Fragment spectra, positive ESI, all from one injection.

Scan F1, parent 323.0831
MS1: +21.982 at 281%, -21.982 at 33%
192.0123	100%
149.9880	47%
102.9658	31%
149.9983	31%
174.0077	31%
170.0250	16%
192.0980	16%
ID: Candidate ion formulas, none certain: C15H16FN2O3S+ 0.71. Top candidate: [M+H]+ of C15H15FN2O3S. Retention time: 5.6 min.

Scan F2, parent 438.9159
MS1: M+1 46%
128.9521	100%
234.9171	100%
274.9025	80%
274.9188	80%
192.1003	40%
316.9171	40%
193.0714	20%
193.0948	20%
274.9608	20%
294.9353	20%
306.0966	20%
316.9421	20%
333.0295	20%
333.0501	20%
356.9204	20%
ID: Reads as inorganic or metal-containing ion. Retention time: 5.5 min.

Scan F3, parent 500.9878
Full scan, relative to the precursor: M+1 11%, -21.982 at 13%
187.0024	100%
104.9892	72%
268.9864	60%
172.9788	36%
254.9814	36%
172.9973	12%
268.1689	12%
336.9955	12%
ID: Candidate ion formulas, none certain: C12H15NaO18P+ 0.33. Retention time: 5.4 min.

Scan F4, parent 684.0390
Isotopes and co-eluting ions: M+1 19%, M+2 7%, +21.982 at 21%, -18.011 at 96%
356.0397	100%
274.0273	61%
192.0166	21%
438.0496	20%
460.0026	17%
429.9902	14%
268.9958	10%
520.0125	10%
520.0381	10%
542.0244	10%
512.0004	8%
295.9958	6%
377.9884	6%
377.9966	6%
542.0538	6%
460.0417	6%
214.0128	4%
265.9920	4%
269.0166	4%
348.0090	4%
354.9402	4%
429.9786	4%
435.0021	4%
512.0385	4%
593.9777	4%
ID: Candidate ion formulas, none certain: C29H19NO17P+ 0.29. Retention time: 5.2 min.

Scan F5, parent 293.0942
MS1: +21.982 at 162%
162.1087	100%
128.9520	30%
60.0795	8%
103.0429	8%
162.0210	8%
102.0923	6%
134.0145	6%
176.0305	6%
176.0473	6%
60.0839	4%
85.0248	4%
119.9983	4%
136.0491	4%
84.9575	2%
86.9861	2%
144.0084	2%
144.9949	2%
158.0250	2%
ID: Small ions: 102.0923 C5H12NO+, 60.0795 C3H10N+. Retention time: 5.7 min.

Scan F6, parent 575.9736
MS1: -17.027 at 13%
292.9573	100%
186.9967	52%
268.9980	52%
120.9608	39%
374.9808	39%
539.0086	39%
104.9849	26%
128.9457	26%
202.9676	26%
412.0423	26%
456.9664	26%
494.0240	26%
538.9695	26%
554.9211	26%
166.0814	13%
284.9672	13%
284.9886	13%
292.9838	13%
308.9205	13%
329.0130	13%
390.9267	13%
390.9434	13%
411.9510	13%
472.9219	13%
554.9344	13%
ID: Reads as inorganic or metal-containing ion. Retention time: 5.5 min.

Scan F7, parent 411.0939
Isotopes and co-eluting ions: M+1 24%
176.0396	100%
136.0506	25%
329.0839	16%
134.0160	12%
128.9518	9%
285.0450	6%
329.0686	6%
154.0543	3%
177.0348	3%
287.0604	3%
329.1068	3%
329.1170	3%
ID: Candidate ion formulas, none certain: C15H25O9P2+ 0.22. Retention time: 5.6 min.

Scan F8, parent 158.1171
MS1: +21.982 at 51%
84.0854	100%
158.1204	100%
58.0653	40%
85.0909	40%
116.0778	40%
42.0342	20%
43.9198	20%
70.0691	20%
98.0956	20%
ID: Losses from the precursor: C2H4O2 to 98.0956. Small ions: 98.0956 C6H12N+, 58.0653 C3H8N+, 42.0342 C2H4N+. Retention time: 5.6 min.

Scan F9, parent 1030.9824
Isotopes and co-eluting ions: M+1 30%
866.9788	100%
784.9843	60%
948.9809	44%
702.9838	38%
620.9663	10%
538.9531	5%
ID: Probably not a sample metabolite as such: salt cluster ion, C22H36O26Na12K+. Retention time: 5.3 min.

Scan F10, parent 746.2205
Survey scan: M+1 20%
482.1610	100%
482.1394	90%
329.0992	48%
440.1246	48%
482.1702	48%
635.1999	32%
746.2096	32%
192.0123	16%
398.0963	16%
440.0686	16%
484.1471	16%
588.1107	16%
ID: Candidate ion formulas, none certain: C42H36NO12+ 0.19. Retention time: 5.6 min.

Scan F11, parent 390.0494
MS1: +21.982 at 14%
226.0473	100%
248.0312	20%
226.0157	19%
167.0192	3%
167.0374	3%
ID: Unassigned. Retention time: 5.1 min.

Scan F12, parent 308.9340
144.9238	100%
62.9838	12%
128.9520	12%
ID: Reads as inorganic or metal-containing ion. Retention time: 5.5 min.

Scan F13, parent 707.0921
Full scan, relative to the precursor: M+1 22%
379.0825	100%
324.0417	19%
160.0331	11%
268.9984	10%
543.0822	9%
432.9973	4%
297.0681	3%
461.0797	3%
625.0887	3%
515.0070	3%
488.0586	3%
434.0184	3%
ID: Candidate ion formulas, none certain: C30H27O18S+ 0.09. Retention time: 5.1 min.

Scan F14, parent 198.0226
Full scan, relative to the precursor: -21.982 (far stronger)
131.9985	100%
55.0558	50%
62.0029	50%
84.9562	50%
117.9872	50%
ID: Reads as inorganic or metal-containing ion. This scan alone may not settle the call. Retention time: 5.6 min.

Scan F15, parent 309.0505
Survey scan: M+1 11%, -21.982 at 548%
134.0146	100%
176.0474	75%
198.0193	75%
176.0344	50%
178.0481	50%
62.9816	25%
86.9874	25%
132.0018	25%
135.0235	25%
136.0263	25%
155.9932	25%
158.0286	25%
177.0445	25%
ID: Candidate ion formulas, none certain: C11H14N2NaO5S+ 0.22. Retention time: 5.6 min.

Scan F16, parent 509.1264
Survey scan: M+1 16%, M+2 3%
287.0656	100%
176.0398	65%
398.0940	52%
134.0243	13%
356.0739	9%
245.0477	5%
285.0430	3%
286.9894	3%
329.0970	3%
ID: Candidate ion formulas, none certain: C17H26N4O12P+ 0.12. Retention time: 5.6 min.

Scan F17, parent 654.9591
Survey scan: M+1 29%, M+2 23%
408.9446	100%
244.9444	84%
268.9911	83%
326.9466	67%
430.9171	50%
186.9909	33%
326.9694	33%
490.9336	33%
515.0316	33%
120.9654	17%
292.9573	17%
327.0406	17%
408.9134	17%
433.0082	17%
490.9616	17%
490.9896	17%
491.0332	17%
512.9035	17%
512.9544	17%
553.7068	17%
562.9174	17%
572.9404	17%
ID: Reads as inorganic or metal-containing ion. Retention time: 5.4 min.

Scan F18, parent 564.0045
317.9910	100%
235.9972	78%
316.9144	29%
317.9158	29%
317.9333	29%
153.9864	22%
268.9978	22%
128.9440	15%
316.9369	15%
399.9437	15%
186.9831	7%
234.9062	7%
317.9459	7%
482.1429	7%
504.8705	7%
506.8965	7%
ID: Reads as inorganic or metal-containing ion. Retention time: 5.5 min.

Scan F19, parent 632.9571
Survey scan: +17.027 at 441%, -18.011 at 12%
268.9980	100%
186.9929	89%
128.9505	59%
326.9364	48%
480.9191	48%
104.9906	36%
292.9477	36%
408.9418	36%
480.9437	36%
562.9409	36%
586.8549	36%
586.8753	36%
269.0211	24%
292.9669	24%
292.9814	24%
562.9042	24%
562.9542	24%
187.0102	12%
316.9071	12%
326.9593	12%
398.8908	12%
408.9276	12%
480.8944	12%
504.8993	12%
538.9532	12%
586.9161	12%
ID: Reads as inorganic or metal-containing ion. Retention time: 5.4 min.

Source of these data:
Source: Homo sapiens
Mass spectrometer: ABI Sciex 6600 TripleTOF
Strain: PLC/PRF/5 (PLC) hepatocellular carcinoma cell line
Material: Cultured cells
Genotype: wild type
Sample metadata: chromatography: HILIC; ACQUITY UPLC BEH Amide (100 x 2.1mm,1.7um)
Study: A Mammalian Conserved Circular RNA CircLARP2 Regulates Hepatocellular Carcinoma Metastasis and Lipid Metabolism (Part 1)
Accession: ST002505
